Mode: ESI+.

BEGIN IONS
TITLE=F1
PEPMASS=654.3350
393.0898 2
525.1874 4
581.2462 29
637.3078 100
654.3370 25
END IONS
Tentatively CC(C)(C)c1ccc(OP2(=O)OCC3(CO2)COP(=O)(Oc2ccc(C(C)(C)C)cc2C(C)(C)C)OC3)c(C(C)(C)C)c1 (C33H50O8P2, [M+NH4]+). Confidence 0.63. Observed at 183 s.
Peaks: 654.3370 = C33H54NO8P2+ (precursor); 637.3078 = C33H51O8P2+ (NH3 lost)
Ranked candidates for C33H50O8P2 [M+NH4]+: CC(C)(C)c1ccc(OP2(=O)OCC3(CO2)COP(=O)(Oc2ccc(C(C)(C)C)cc2C(C)(C)C)OC3)c(C(C)(C)C)c1 0.63; something else 0.37

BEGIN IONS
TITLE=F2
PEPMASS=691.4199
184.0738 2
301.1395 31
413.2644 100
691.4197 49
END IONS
C40H60NaO8+; most likely C40H60O8 as [M+Na]+. No structure assigned. Confidence 0.75. Observed at 316 s.
Peaks: 691.4197 = C40H60NaO8+ (precursor); 413.2644 = C24H38NaO4+; 301.1395 = C16H22NaO4+

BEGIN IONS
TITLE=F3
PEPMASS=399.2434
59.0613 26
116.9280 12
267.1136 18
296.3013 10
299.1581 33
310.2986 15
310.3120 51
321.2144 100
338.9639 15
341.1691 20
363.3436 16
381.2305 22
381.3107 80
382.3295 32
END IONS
Losses from the precursor: H2O to 381.2305. Fragments with one fitting formula: 59.0613 C2H7N2+. Observed at 149 s.

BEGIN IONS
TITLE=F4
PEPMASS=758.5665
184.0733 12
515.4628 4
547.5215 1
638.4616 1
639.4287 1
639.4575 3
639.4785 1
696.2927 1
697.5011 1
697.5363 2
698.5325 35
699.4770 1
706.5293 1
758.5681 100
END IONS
Ion formula C42H81NO8P+; adduct and structure open. Observed at 304 s.

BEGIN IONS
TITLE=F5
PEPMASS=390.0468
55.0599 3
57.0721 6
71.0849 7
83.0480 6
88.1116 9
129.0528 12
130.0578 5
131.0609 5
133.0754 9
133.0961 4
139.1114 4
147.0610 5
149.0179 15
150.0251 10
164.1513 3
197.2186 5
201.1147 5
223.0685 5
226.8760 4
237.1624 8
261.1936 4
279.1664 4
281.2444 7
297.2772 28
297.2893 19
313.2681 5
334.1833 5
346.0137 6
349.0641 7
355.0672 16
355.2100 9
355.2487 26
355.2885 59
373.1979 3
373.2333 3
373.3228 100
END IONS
Fragments with one fitting formula: 133.0754 C8H9N2+, 88.1116 C5H14N+, 71.0849 C5H11+. Observed at 234 s.

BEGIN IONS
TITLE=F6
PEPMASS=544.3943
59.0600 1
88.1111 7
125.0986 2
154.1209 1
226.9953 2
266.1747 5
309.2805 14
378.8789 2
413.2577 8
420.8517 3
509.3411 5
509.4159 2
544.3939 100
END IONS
Fragments with one fitting formula: 88.1111 C5H14N+, 59.0600 C2H7N2+. Observed at 225 s.

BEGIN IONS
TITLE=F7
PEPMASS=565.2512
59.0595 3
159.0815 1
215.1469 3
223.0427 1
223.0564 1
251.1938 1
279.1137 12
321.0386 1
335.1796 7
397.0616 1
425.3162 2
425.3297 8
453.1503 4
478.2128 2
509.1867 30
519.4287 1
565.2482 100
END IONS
Losses from the precursor: C4H8 to 509.1867. Fragments with one fitting formula: 59.0595 C2H7N2+. Observed at 206 s.

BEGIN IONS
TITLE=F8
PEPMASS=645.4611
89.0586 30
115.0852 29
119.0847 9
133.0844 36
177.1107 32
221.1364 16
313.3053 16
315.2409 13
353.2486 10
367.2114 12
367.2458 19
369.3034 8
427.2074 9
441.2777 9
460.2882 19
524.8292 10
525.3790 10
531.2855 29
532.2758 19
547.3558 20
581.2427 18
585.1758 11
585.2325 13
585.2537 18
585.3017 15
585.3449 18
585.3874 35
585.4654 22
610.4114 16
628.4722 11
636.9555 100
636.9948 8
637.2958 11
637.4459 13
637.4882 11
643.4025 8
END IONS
Fragments with one fitting formula: 119.0847 C9H11+, 89.0586 C4H9O2+. Commonly read as 89.0586 (polyethylene glycol unit), though other structures fit. Observed at 162 s.

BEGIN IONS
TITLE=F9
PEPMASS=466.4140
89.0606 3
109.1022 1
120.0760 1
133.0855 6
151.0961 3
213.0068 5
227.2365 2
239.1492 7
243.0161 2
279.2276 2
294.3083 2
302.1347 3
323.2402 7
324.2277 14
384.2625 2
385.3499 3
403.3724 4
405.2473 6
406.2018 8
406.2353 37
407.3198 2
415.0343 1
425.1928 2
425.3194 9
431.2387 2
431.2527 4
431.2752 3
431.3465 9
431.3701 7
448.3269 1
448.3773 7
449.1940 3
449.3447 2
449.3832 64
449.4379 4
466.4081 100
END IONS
C25H56NO6+; most likely C25H52O6 as [M+NH4]+. No structure assigned. This scan alone may not settle the call. Confidence 0.70. Observed at 186 s.
Peaks: 466.4081 = C25H56NO6+ (precursor); 449.3832 = C25H53O6+ (NH3 lost); 431.3701 = C25H51O5+ (H2O + NH3 lost); 323.2402 = C16H35O6+; 239.1492 = C10H23O6+; 151.0961 = C6H15O4+
Ranked candidates for C25H52O6 [M+NH4]+: CCCCCCCCCCCCCCCOCCOCCOCCOCCOCCO 0.37; something else 0.63

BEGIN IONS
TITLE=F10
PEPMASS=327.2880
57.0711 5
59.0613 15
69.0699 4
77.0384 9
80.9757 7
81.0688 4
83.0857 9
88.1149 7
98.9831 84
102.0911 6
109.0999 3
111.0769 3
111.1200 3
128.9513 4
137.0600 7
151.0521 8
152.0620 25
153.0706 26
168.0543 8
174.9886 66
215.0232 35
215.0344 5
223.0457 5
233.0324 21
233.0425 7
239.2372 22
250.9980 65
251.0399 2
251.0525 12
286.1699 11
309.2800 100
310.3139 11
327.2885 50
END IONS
Fragments with one fitting formula: 83.0857 C6H11+, 77.0384 C6H5+, 59.0613 C2H7N2+. Observed at 223 s.

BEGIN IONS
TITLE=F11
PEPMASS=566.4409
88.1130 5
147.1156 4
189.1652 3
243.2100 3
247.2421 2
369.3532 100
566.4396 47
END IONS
[M+NH4]+ of C33H56O6; a weak lead is cholesteryl galactoside, CC(C)CCCC(C)C1CCC2C3CC=C4CC(OC5OC(CO)C(O)C(O)C5O)CCC4(C)C3CCC12C or something close to it. Confidence 0.64. Observed at 249 s.
Peaks: 566.4396 = C33H60NO6+ (precursor); 369.3532 = C27H45+; 147.1156 = C11H15+
Ranked candidates for C33H56O6 [M+NH4]+: cholesteryl galactoside, CC(C)CCCC(C)C1CCC2C3CC=C4CC(OC5OC(CO)C(O)C(O)C5O)CCC4(C)C3CCC12C 0.64; something else 0.36

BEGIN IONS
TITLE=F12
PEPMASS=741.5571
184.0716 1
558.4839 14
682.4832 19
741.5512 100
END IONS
Ion formula C39H79N2NaO7P+; adduct and structure open. Observed at 336 s.

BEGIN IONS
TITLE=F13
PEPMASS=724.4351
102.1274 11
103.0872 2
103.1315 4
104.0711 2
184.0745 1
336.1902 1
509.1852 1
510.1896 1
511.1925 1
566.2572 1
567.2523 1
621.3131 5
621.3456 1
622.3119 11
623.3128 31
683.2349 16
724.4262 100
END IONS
Fragments with one fitting formula: 104.0711 C4H10NO2+, 103.0872 C4H11N2O+, 102.1274 C6H16N+. Observed at 283 s.

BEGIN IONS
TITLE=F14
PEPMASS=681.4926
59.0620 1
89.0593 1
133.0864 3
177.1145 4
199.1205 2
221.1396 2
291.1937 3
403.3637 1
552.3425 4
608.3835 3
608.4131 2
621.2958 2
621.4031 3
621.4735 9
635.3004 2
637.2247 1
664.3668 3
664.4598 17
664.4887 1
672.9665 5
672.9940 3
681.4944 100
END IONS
Fragments with one fitting formula: 133.0864 C6H13O3+, 89.0593 C4H9O2+. Commonly read as 133.0864 (polyethylene glycol unit), though other structures fit. Observed at 209 s.

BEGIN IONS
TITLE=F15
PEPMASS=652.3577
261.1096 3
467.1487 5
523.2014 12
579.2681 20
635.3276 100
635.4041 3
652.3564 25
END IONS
Best ion formula, uncertain: C34H56NO7P2+. Confidence 0.57. Observed at 225 s.
Peaks: 652.3564 = C34H56NO7P2+ (precursor); 635.3276 = C34H53O7P2+ (NH3 lost); 523.2014 = C26H37O7P2+

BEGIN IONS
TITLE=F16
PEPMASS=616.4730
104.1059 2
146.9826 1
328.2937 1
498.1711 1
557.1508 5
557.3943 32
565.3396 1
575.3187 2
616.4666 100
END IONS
Tentative formulas, best first: C41H62NO3+, score 0.20. Losses from the precursor: C3H9N to 557.3943. Fragments with one fitting formula: 104.1059 C5H14NO+. Observed at 333 s.

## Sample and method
Sample origin: Homo sapiens
Study design: Plasma from patients in an intensive weight management clinic was profiled by untargeted metabolomics. Patients differed in glycemic status (normoglycemic, pre-diabetic, diabetic) and in the presence of neuropathy. The design supports comparing these groups.
Neuropathy: Neuropathy
Method: reversed-phase LC-MS QTOF positive mode
Material: plasma
Clinical group: Normoglycemic
Study: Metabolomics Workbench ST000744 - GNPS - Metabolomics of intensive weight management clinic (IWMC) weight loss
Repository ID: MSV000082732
